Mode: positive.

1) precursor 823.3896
mz:124.0757 int:49 = C7H10NO+
mz:144.0806 int:390 = C10H10N+
mz:167.0698 int:54 = C9H11O3+
mz:222.1118 int:139 = C12H16NO3+
mz:228.1014 int:45 = C14H14NO2+
mz:255.1484 int:257 = C16H19N2O+
mz:272.1268 int:45
mz:279.1494 int:51 = C18H19N2O+
mz:307.1435 int:57 = C19H19N2O2+
mz:339.1707 int:49 = C20H23N2O3+
mz:367.1673 int:64 = C21H23N2O4+
mz:554.2630 int:107
mz:763.3685 int:252 = C44H51N4O8+ (loss of C2H4O2)
mz:823.3889 int:1000 = C46H55N4O10+ precursor
Result: Tentatively CCC1=CN(C=O)CCc2c([nH]c3ccccc23)C(C(=O)OC)(c2cc3c(cc2OC)N(C)C2C(O)(C(=O)OC)C(OC(C)=O)C4(CC)C=CCN5CCC32C54)CC(=O)C1 or a related isomer (C46H54N4O10, [M+H]+). Eluted at 385 s.
Candidates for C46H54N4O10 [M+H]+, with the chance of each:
- CCC1=CN(C=O)CCc2c([nH]c3ccccc23)C(C(=O)OC)(c2cc3c(cc2OC)N(C)C2C(O)(C(=O)OC)C(OC(C)=O)C4(CC)C=CCN5CCC32C54)CC(=O)C1 (21%)
- CCC12OC1C1CN(CCc3c([nH]c4ccccc34)C(C(=O)OC)(c3cc4c(cc3OC)N(C)C3C(O)(C(=O)OC)C(OC(C)=O)C5(CC)C=CCN6CCC43C65)C1)C2=O (7%)
- other (72%)

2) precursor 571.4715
mz:55.0550 int:159 = C4H7+
mz:57.0704 int:132 = C4H9+
mz:67.0549 int:163 = C5H7+
mz:69.0704 int:304 = C5H9+
mz:79.0547 int:144 = C6H7+
mz:81.0703 int:191 = C6H9+
mz:83.0859 int:333 = C6H11+
mz:93.0699 int:201 = C7H9+
mz:95.0858 int:164 = C7H11+
mz:97.1014 int:407 = C7H13+
mz:107.0856 int:148 = C8H11+
mz:111.1171 int:151 = C8H15+
mz:121.1010 int:217 = C9H13+
mz:571.4706 int:1000 = C37H63O4+ precursor
Result: Best ion formula, uncertain: C37H63O4+. Eluted at 383 s.

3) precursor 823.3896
mz:144.0805 int:422 = C10H10N+
mz:167.0701 int:44 = C9H11O3+
mz:194.0811 int:58 = C10H12NO3+
mz:222.1119 int:142 = C12H16NO3+
mz:228.1011 int:45
mz:255.1487 int:250 = C16H19N2O+
mz:272.1281 int:48 = C16H18NO3+
mz:279.1477 int:49 = C15H21NO4+•
mz:283.1435 int:47 = C17H19N2O2+
mz:307.1440 int:51 = C19H19N2O2+
mz:367.1674 int:54
mz:554.2654 int:117 = C33H36N3O5+
mz:763.3699 int:236 = C44H51N4O8+ (loss of C2H4O2)
mz:823.3893 int:1000 = C46H55N4O10+ precursor
Result: Tentatively CCC1=CN(C=O)CCc2c([nH]c3ccccc23)C(C(=O)OC)(c2cc3c(cc2OC)N(C)C2C(O)(C(=O)OC)C(OC(C)=O)C4(CC)C=CCN5CCC32C54)CC(=O)C1 or a related isomer (C46H54N4O10, [M+H]+). Eluted at 383 s.
Candidates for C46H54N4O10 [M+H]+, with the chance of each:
- CCC1=CN(C=O)CCc2c([nH]c3ccccc23)C(C(=O)OC)(c2cc3c(cc2OC)N(C)C2C(O)(C(=O)OC)C(OC(C)=O)C4(CC)C=CCN5CCC32C54)CC(=O)C1 (21%)
- CCC12OC1C1CN(CCc3c([nH]c4ccccc34)C(C(=O)OC)(c3cc4c(cc3OC)N(C)C3C(O)(C(=O)OC)C(OC(C)=O)C5(CC)C=CCN6CCC43C65)C1)C2=O (7%)
- other (72%)

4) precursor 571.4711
mz:55.0550 int:187 = C4H7+
mz:57.0706 int:176 = C4H9+
mz:69.0704 int:317 = C5H9+
mz:79.0546 int:160 = C6H7+
mz:81.0703 int:207 = C6H9+
mz:83.0860 int:339 = C6H11+
mz:93.0702 int:265 = C7H9+
mz:95.0859 int:221 = C7H11+
mz:97.1015 int:333 = C7H13+
mz:107.0855 int:149 = C8H11+
mz:111.1170 int:194 = C8H15+
mz:121.1012 int:264 = C9H13+
mz:135.1167 int:154 = C10H15+
mz:571.4709 int:1000 = C37H63O4+ precursor
Result: Best ion formula, uncertain: C37H63O4+. Eluted at 385 s.

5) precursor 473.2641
mz:280.1326 int:43 = C18H18NO2+ (loss of C8H19NO4)
mz:310.1428 int:49 = C19H20NO3+ (loss of C7H17NO3)
mz:312.1584 int:130 = C19H22NO3+ (loss of C7H15NO3)
mz:324.1587 int:1000 = C20H22NO3+ (loss of C6H15NO3)
mz:423.2274 int:31
mz:441.2383 int:32
mz:455.2530 int:278 = C26H35N2O5+ (loss of H2O)
Result: Best ion formula, uncertain: C26H37N2O6+. Eluted at 382 s.

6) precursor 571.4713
mz:57.0705 int:157 = C4H9+
mz:67.0548 int:156 = C5H7+
mz:69.0704 int:300 = C5H9+
mz:79.0546 int:137 = C6H7+
mz:81.0704 int:235 = C6H9+
mz:83.0859 int:377 = C6H11+
mz:93.0703 int:187 = C7H9+
mz:95.0857 int:231 = C7H11+
mz:97.1015 int:332 = C7H13+
mz:107.0855 int:149 = C8H11+
mz:111.1168 int:168 = C8H15+
mz:121.1011 int:210 = C9H13+
mz:135.1167 int:127 = C10H15+
mz:571.4709 int:1000 = C37H63O4+ precursor
Result: Best ion formula, uncertain: C37H63O4+. Eluted at 383 s.

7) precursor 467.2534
mz:144.0808 int:49 = C10H10N+
mz:158.0828 int:54
mz:159.0911 int:31 = C10H11N2+
mz:261.1378 int:39 = C18H17N2+
mz:276.1618 int:269 = C19H20N2+•
mz:297.1586 int:68 = C18H21N2O2+ (loss of C9H14O3)
mz:361.1143 int:28
mz:365.1446 int:31
mz:365.1855 int:357 = C22H25N2O3+ (loss of C5H10O2)
mz:377.2207 int:33
mz:393.1787 int:206
mz:447.9805 int:29
mz:450.2272 int:28 = C27H32NO5+ (loss of NH3)
mz:467.2523 int:1000 = C27H35N2O5+ precursor
Result: Best ion formula, uncertain: C27H35N2O5+. This scan alone may not settle the call. Eluted at 385 s.

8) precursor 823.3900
mz:112.0757 int:46 = C6H10NO+
mz:144.0805 int:437 = C10H10N+
mz:167.0700 int:50 = C9H11O3+
mz:199.0861 int:51 = C12H11N2O+
mz:222.1122 int:127 = C12H16NO3+
mz:228.1012 int:56 = C14H14NO2+
mz:255.1488 int:256 = C16H19N2O+
mz:279.1487 int:55 = C18H19N2O+
mz:283.1433 int:56 = C17H19N2O2+
mz:307.1448 int:68 = C19H19N2O2+
mz:367.1635 int:46
mz:554.2640 int:90 = C33H36N3O5+
mz:763.3690 int:283 = C44H51N4O8+ (loss of C2H4O2)
mz:823.3892 int:1000 = C46H55N4O10+ precursor
Result: Tentatively CCC1=CN(C=O)CCc2c([nH]c3ccccc23)C(C(=O)OC)(c2cc3c(cc2OC)N(C)C2C(O)(C(=O)OC)C(OC(C)=O)C4(CC)C=CCN5CCC32C54)CC(=O)C1 or a related isomer (C46H54N4O10, [M+H]+). Eluted at 382 s.
Candidates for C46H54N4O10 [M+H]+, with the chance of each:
- CCC1=CN(C=O)CCc2c([nH]c3ccccc23)C(C(=O)OC)(c2cc3c(cc2OC)N(C)C2C(O)(C(=O)OC)C(OC(C)=O)C4(CC)C=CCN5CCC32C54)CC(=O)C1 (21%)
- CCC12OC1C1CN(CCc3c([nH]c4ccccc34)C(C(=O)OC)(c3cc4c(cc3OC)N(C)C3C(O)(C(=O)OC)C(OC(C)=O)C5(CC)C=CCN6CCC43C65)C1)C2=O (7%)
- other (72%)

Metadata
Sample origin: Catharanthus roseus
MS platform: Orbitrap Fusion
Study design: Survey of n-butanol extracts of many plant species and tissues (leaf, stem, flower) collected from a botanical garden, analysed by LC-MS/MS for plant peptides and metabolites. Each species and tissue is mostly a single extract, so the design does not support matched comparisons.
Setting: botanical garden, adult live plants
Material: stem
Dataset: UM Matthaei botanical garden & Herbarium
